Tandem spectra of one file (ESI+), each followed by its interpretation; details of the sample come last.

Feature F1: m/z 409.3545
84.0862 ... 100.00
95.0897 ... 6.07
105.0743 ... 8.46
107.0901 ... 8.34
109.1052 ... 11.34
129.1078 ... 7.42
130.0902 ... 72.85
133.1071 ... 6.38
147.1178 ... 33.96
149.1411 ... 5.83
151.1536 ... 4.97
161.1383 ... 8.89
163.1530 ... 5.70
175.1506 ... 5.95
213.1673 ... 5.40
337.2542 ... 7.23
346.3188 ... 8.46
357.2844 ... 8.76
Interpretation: Small ions: 149.1411 C5H17N4O+, 147.1178 C11H15+. Observed at 379 s.

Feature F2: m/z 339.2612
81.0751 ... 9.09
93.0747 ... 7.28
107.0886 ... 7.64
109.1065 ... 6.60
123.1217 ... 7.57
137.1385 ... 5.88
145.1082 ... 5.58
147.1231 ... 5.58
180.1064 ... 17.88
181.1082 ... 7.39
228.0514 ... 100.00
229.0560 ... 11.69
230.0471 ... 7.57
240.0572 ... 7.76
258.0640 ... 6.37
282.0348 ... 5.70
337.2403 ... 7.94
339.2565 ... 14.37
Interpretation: Unknown. Observed at 339 s.

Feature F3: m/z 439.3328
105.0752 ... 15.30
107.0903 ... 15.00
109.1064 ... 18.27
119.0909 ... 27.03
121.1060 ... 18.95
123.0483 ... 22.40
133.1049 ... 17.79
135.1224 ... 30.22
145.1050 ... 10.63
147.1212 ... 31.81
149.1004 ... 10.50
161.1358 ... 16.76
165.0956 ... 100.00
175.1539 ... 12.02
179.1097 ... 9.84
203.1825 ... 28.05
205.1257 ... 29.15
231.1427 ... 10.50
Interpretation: Not annotated. Observed at 462 s.

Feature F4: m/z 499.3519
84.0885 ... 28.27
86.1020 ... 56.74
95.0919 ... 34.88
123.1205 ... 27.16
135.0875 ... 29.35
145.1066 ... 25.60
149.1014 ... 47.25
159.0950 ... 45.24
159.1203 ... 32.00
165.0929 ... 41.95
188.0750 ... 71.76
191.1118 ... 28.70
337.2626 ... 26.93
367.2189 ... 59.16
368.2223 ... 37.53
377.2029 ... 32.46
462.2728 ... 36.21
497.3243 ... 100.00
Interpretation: No confident match or formula. Observed at 358 s.

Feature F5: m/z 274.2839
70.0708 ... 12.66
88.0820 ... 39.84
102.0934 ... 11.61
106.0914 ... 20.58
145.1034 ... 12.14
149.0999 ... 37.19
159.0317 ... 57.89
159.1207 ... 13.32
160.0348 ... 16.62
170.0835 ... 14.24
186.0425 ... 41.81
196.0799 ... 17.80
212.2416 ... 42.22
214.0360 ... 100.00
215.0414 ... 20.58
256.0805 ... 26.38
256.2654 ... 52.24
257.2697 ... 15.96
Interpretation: Not annotated. Observed at 327 s.

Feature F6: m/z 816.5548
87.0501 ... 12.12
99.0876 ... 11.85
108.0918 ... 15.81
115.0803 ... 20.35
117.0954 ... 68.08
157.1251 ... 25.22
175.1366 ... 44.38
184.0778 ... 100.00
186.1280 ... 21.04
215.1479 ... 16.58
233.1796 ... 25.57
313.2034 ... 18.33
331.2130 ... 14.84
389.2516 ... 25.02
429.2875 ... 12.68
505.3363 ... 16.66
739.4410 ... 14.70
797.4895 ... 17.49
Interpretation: Tentative composition C47H79NO8P+. Observed at 523 s.
Fragment ions: 184.0778: C12H10NO+ | 186.1280: C13H16N+ | 313.2034: C17H29O5+ | 389.2516: C27H33O2+

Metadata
Species: Mus musculus
Instrument: impact
Material: feces
Time: day 49 post-infection
Treatment: uninfected control
Extract: 50% methanol
Latitude and longitude as deposited: 32.84 N, 117.26 W
Infection phase: post
Method: LC-MS C18 positive ESI, maXis Impact
Health: healthy
Repository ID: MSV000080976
